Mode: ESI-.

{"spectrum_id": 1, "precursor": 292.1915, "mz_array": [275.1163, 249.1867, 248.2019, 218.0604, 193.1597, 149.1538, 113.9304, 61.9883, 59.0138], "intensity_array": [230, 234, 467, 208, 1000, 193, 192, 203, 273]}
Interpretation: Composition C17H26NO3-; not identified further. This scan alone may not settle the call. Estimated probability 0.94. RT = 21.4 min Collision energy 30.
Assigned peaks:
59.0138 = C2H3O2-
193.1597 = C13H21O-
248.2019 = C16H26NO-
249.1867 = C16H25O2-

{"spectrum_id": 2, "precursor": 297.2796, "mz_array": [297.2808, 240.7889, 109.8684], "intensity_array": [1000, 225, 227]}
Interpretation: Tentative composition C19H37O2-. This scan alone may not settle the call. The spectrum may be mixed. RT = 21.4 min Collision energy 30.

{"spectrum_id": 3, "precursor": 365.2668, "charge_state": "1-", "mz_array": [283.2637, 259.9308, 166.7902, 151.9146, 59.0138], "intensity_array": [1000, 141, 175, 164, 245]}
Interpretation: Tentative composition C20H38NaO4-. Another ion of the same compound would help confirm this. Estimated probability 0.83. RT = 21.4 min Collision energy 30.
Assigned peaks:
59.0138 = C2H3O2-
283.2637 = C18H35O2-

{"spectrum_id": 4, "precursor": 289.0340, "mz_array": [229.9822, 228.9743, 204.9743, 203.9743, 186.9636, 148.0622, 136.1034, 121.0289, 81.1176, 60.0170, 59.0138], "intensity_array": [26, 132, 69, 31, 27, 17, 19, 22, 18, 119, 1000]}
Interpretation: Candidate ion formulas, none certain: C9H10ClN4O5- 0.11. The spectrum may be mixed. RT = 21.4 min Collision energy 30.

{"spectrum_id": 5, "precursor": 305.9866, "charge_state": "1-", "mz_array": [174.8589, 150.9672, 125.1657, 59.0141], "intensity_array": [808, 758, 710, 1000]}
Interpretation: Likely inorganic or metal-containing ion. This scan alone may not settle the call. Estimated probability 0.78. RT = 21.4 min Collision energy 30.

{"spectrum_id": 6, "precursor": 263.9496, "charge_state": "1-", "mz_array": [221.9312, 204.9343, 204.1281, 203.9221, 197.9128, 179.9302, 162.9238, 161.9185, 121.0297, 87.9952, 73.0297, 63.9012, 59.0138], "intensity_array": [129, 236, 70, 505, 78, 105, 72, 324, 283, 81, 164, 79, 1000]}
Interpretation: Likely inorganic or metal-containing ion. This scan alone may not settle the call. Estimated probability 0.78. RT = 21.4 min Collision energy 30.

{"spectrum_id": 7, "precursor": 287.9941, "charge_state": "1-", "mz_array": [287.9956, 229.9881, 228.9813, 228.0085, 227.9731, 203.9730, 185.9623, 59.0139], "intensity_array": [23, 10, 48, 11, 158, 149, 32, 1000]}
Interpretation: Mass differences fit C2H4O2 to 227.9731. Candidate ion formulas, none certain: C8H8N3O5P2- 0.63; C6H11NO8PS- 0.12. The first would be C8H9N3O5P2 as [M-H]-. Assuming C8H8N3O5P2-: assigned ions: 227.9731 C6H4N3O3P2-, 203.9730 C4H4N3O3P2-, 59.0139 C2H3O2-. RT = 21.4 min Collision energy 30.

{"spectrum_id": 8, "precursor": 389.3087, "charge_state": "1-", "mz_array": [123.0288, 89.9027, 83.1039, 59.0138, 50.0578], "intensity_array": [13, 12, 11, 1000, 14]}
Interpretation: Candidate ion formulas, none certain: C22H45O3S- 0.53. The first would be C22H46O3S as [M-H]-. RT = 21.4 min Collision energy 30.

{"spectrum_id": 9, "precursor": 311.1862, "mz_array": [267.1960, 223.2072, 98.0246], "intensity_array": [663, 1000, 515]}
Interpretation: C17H27O5-; most likely C17H28O5 as [M-H]-. No structure assigned. This scan alone may not settle the call. Estimated probability 0.70. The spectrum may be mixed. RT = 21.4 min Collision energy 30.
Assigned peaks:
223.2072 = C15H27O-
267.1960 = C16H27O3-
Possible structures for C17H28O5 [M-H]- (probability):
39% COC(C)(C)CCCC(C)CC=C(C(=O)O)C(C)=CC(=O)O
3% 5-oxo-2-(1-oxododecan-2-yl)oxolane-2-carboxylic acid, CCCCCCCCCCC(C=O)C1(C(=O)O)CCC(=O)O1
58% something else

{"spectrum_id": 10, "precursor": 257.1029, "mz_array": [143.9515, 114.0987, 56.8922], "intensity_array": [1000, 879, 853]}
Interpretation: Composition C12H17O6-; not identified further. This scan alone may not settle the call. The spectrum may be mixed. RT = 21.4 min Collision energy 30.

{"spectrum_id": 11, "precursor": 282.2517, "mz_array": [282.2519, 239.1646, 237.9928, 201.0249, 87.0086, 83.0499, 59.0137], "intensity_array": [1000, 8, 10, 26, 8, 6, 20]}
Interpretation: Unknown. RT = 21.4 min Collision energy 30.

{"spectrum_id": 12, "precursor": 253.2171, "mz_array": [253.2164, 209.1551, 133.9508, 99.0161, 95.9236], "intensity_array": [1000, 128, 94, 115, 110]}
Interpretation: C16H29O2-; most likely C16H30O2 as [M-H]-. No structure assigned. RT = 21.4 min Collision energy 30.

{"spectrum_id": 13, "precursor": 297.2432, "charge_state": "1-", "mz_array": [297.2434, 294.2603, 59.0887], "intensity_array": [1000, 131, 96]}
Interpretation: Tentative composition C18H33O3-. This scan alone may not settle the call. RT = 21.4 min Collision energy 30.

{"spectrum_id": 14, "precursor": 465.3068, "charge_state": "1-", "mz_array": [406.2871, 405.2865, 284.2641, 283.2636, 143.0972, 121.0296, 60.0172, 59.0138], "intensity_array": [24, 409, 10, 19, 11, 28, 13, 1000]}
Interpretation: Mass differences fit C2H4O2 to 405.2865. Candidate ion formulas, none certain: C23H45O9- 0.64; C24H49O4S2- 0.15. Assuming C23H45O9-: fragment formulas: 405.2865 C21H41O7-, 59.0138 C2H3O2-. RT = 21.5 min Collision energy 30.

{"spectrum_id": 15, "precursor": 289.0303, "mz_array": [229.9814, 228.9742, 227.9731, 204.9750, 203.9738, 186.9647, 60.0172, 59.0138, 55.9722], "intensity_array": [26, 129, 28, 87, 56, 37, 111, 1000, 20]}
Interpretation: No annotation. The spectrum may be mixed. RT = 21.5 min Collision energy 30.

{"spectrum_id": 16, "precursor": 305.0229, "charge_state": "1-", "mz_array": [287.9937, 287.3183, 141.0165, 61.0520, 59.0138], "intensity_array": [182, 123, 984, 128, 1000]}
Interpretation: Probably not a sample metabolite as such: salt cluster ion, C8H12O8Na3-. Estimated probability 0.97. RT = 21.5 min Collision energy 30.

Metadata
Sample origin: Caenorhabditis elegans
Acquired on: Thermo Orbitrap ID-X Tribrid
Preparation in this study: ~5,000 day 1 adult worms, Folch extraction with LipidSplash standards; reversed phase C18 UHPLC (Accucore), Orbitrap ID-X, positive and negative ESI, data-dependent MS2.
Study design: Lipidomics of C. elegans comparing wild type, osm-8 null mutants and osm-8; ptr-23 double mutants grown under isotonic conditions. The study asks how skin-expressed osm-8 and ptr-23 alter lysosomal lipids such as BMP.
Sample metadata: genotype: wild type; material: whole worms (day 1 adults); medium: NGM plates with OP50, 51 mM NaCl; time: day 1 adult; method: negative mode lipidomics, C18
Dataset: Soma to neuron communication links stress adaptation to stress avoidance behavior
